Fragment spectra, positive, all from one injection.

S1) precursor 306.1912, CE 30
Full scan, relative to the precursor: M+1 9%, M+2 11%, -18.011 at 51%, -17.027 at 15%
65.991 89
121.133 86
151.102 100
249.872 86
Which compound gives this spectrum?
Best ion formula, uncertain: C14H28NO6+. Another ion of the same compound would help confirm this. Some main peaks are unassigned, so the spectrum may be mixed. Retention time: 1082 s.

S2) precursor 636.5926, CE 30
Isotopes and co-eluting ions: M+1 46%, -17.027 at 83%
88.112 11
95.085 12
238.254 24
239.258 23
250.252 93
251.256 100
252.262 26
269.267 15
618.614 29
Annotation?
Composition C40H78NO4+; not identified further. Some main peaks are unassigned, so the spectrum may be mixed. Retention time: 1083 s.

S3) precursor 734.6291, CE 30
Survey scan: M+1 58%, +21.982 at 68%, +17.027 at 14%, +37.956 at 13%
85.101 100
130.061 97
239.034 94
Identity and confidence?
Best ion formula, uncertain: C45H84NO6+. This scan alone may not settle the call. Retention time: 1083 s.

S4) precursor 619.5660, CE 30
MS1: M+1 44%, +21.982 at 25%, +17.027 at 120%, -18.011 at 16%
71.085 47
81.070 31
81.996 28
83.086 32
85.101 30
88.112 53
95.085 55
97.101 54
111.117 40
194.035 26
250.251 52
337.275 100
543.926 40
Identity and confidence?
Best ion formula, uncertain: C40H75O4+. This scan alone may not settle the call. Retention time: 1083 s.

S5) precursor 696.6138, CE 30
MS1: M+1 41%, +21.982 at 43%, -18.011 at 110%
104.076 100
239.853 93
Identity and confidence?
Best ion formula, uncertain: C42H82NO6+. Another ion of the same compound would help confirm this. Some main peaks are unassigned, so the spectrum may be mixed. Retention time: 1083 s.

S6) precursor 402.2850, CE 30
64.110 21
68.883 17
72.185 18
72.689 18
77.369 19
83.397 18
88.112 100 <C5H14N+>
89.408 18
102.128 62 <C6H16N+>
224.293 17
Which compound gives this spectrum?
Best ion formula, uncertain: C21H40NO6+. The spectrum may be mixed. Retention time: 1083 s.

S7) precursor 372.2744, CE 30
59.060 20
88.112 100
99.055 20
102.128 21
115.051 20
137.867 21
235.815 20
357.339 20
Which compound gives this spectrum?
Best ion formula, uncertain: C20H38NO5+. This scan alone may not settle the call. The spectrum may be mixed. Retention time: 1083 s.

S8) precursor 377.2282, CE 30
59.060 100 <C2H7N2+>
88.112 57 <C5H14N+>
97.064 31 <C6H9O+>
139.108 28
Annotation?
Best ion formula, uncertain: C17H33N2O7+. Another ion of the same compound would help confirm this. The spectrum may be mixed. Retention time: 1083 s.

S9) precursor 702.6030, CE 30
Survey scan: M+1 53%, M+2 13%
81.070 10 <C6H9+>
89.059 50
95.085 14 <C7H11+>
105.071 10
119.085 11 <C9H11+>
131.086 10 <C10H11+>
133.086 53
133.100 8
145.102 9
177.114 12
185.132 11 <C14H17+>
201.162 23
213.190 10
383.351 100 <C24H47O3+>
Annotation?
Best ion formula, uncertain: C44H80NO5+. Retention time: 1083 s.

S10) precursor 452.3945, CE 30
88.112 39
89.060 87
101.931 38
103.086 33
133.087 41
239.148 100 <C10H23O6+>
Identity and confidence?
Best ion formula, uncertain: C24H54NO6+. Class: Organooxygen compounds. The spectrum may be mixed. Retention time: 1083 s.

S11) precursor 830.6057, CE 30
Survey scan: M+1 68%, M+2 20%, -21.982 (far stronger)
100.126 3
184.073 18 <C5H15NO4P+>
564.781 3
830.605 100 <C49H85NO7P+ precursor>
What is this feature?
Best ion formula, uncertain: C49H85NO7P+. Retention time: 1084 s.

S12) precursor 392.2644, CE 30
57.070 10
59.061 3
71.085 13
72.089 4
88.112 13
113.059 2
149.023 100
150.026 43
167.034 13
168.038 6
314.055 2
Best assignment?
Fragments with one fitting formula: 88.112 C5H14N+, 71.085 C5H11+, 57.070 C4H9+. The spectrum may be mixed. Retention time: 1084 s.

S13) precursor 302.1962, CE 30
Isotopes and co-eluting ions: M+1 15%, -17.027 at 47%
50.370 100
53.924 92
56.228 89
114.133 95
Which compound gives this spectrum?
Best ion formula, uncertain: C15H28NO5+. This scan alone may not settle the call. Some main peaks are unassigned, so the spectrum may be mixed. Retention time: 1084 s.

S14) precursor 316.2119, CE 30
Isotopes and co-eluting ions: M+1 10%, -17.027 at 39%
55.222 48
73.582 64
88.112 100 <C5H14N+>
113.059 51 <C6H9O2+>
316.212 80 <C16H30NO5+ precursor>
Best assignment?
Best ion formula, uncertain: C16H30NO5+. This scan alone may not settle the call. Retention time: 1084 s.
Possible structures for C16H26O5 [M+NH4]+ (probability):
  Artemether, COC1OC2OC3(C)CCC4C(C)CCC(C1C)C24OO3, p=21%
  other, p=79%

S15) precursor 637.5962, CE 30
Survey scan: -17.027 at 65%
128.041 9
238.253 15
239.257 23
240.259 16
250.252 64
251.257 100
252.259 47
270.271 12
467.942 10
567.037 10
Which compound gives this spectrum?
Composition C40H78NO4+; not identified further. The selected precursor is its M+1 isotope peak. Retention time: 1084 s.

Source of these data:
Organism or sample type: Caenorhabditis elegans
Mass spectrometer: Thermo Orbitrap ID-X Tribrid
Method: positive mode lipidomics, C18
Material: whole worms (day 1 adults)
Genotype: wild type
Medium: NGM plates with OP50, 51 mM NaCl
Time: day 1 adult
Sample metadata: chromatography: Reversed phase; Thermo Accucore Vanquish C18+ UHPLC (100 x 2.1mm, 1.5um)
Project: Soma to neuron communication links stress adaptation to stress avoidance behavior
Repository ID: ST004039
